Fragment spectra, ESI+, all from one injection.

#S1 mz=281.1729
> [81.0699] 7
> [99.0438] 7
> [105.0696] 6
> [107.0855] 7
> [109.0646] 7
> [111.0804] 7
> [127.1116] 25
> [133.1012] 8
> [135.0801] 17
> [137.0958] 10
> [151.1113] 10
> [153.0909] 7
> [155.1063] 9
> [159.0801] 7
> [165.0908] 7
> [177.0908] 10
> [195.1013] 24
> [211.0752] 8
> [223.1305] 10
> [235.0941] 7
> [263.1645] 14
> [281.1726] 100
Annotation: Ranked ion formulas (unconfirmed): C14H26NaO4+ (81% of fragment height). By mass alone: 155.1063 C9H15O2+, 151.1113 C10H15O+, 137.0958 C9H13O+, 135.0801 C9H11O+, 133.1012 C10H13+, 127.1116 C8H15O+, 111.0804 C7H11O+, 109.0646 C7H9O+, 107.0855 C8H11+, 105.0696 C8H9+, 99.0438 C5H7O2+, 81.0699 C6H9+. RT = 3.8 min

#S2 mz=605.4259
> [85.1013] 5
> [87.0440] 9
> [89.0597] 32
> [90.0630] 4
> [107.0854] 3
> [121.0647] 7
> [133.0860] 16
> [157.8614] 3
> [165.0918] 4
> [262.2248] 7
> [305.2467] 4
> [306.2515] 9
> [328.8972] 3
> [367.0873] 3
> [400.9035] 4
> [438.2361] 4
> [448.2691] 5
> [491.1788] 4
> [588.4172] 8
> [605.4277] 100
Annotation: By mass alone: 133.0860 C6H13O3+, 121.0647 C8H9O+, 107.0854 C8H11+, 89.0597 C4H9O2+, 87.0440 C4H7O2+, 85.1013 C6H13+. RT = 6.6 min

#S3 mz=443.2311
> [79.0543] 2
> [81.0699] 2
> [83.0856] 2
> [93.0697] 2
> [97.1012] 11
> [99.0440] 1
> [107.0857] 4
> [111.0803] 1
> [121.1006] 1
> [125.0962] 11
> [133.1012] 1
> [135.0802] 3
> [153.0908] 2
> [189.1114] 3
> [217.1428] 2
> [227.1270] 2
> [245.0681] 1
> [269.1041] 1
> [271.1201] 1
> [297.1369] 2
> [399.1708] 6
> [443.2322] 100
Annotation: By mass alone: 135.0802 C9H11O+, 133.1012 C10H13+, 125.0962 C8H13O+, 111.0803 C7H11O+, 107.0857 C8H11+, 99.0440 C5H7O2+, 97.1012 C7H13+, 93.0697 C7H9+, 83.0856 C6H11+, 81.0699 C6H9+, 79.0543 C6H7+. RT = 5.1 min

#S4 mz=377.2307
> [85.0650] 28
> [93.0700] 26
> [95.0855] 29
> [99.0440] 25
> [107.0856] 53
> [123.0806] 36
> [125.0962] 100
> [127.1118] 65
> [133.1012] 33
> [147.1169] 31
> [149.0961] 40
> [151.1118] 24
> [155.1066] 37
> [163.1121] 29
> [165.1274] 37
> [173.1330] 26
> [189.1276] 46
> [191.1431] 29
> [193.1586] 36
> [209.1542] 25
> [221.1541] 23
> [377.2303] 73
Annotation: Best ion formula, uncertain: C22H33O5+. Estimated probability 0.84. RT = 4.6 min.
Peaks: m/z 377.2303 C22H33O5+ (precursor); m/z 221.1541 C14H21O2+ loss of C8H12O3; m/z 209.1542 C13H21O2+ loss of C9H12O3; m/z 193.1586 C13H21O+ loss of C9H12O4; m/z 191.1431 C13H19O+ loss of C9H14O4; m/z 189.1276 C13H17O+ loss of C9H16O4; m/z 173.1330 C13H17+; m/z 165.1274 C11H17O+; m/z 163.1121 C11H15O+; m/z 155.1066 C9H15O2+; m/z 151.1118 C10H15O+; m/z 149.0961 C10H13O+; m/z 147.1169 C11H15+; m/z 133.1012 C10H13+; m/z 127.1118 C8H15O+; m/z 125.0962 C8H13O+; m/z 123.0806 C8H11O+; m/z 107.0856 C8H11+; m/z 99.0440 C5H7O2+; m/z 95.0855 C7H11+; m/z 93.0700 C7H9+; m/z 85.0650 C5H9O+

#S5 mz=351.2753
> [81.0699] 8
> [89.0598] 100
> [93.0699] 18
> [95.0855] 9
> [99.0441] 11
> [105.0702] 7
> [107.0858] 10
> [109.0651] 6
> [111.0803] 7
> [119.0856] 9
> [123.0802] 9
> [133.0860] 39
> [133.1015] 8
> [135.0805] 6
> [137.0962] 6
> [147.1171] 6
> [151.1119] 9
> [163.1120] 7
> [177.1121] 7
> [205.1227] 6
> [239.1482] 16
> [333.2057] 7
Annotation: Ranked ion formulas (unconfirmed): C18H39O6+ (93% of fragment height). By mass alone: 151.1119 C10H15O+, 147.1171 C11H15+, 137.0962 C9H13O+, 135.0805 C9H11O+, 133.1015 C10H13+, 133.0860 C6H13O3+, 123.0802 C8H11O+, 119.0856 C9H11+, 111.0803 C7H11O+, 109.0651 C7H9O+, 107.0858 C8H11+, 105.0702 C8H9+, 99.0441 C5H7O2+, 95.0855 C7H11+, 93.0699 C7H9+, 89.0598 C4H9O2+, 81.0699 C6H9+. RT = 5.1 min

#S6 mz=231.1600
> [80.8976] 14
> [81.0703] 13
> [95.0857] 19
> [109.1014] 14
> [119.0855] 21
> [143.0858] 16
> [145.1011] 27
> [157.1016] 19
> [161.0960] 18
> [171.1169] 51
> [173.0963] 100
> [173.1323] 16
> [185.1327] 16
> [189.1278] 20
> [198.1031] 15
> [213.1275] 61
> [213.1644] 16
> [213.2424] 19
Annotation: Best ion formula, uncertain: C12H23O4+. This scan alone may not settle the call. RT = 4.7 min

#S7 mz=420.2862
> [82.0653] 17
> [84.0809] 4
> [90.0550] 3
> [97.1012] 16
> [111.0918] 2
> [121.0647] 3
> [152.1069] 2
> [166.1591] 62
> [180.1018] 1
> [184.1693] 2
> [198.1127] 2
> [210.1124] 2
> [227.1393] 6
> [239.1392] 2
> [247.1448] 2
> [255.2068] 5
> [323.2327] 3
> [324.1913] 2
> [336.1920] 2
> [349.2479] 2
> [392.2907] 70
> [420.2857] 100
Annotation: Ranked ion formulas (unconfirmed): C23H38N3O4+ (100% of fragment height). Top candidate: [M+H]+ of C23H37N3O4. If C23H38N3O4+: assigned ions: 392.2907 C22H38N3O3+, 323.2327 C18H31N2O3+, 255.2068 C14H27N2O2+, 227.1393 C11H19N2O3+, 166.1591 C11H20N+, 121.0647 C8H9O+, 97.1012 C7H13+, 90.0550 C3H8NO2+, 84.0809 C5H10N+, 82.0653 C5H8N+. Losses from the precursor: CO to 392.2907. RT = 3.9 min

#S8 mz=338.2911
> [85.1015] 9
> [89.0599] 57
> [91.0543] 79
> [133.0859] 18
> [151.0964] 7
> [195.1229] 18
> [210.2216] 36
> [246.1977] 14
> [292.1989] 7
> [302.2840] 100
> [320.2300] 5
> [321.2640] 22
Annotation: Composition C17H40NO5+; not identified further. Likely class: Organooxygen compounds. Estimated probability 0.99. RT = 5.5 min.
Peaks: m/z 321.2640 C17H37O5+ loss of NH3; m/z 210.2216 C14H28N+ loss of C3H12O5; m/z 195.1229 C8H19O5+ loss of C9H21N; m/z 151.0964 C6H15O4+ loss of C11H25NO; m/z 91.0543 C7H7+; m/z 85.1015 C6H13+

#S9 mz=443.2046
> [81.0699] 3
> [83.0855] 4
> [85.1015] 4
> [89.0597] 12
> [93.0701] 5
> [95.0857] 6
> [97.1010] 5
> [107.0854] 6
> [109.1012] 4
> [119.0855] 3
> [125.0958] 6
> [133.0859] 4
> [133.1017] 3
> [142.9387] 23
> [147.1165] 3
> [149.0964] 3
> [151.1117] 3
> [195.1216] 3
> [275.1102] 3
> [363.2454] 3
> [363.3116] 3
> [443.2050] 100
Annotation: By mass alone: 151.1117 C10H15O+, 149.0964 C10H13O+, 147.1165 C11H15+, 133.1017 C10H13+, 133.0859 C6H13O3+, 125.0958 C8H13O+, 119.0855 C9H11+, 109.1012 C8H13+, 107.0854 C8H11+, 97.1010 C7H13+, 95.0857 C7H11+, 93.0701 C7H9+, 89.0597 C4H9O2+, 85.1015 C6H13+, 83.0855 C6H11+, 81.0699 C6H9+. RT = 6.0 min

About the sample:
Source given for the study: Homo sapiens
Mass spectrometer: Q Exactive
Material: surface swab
Extract: ethanol
Setting: house
Data set: Homechem LCMS data
Accession: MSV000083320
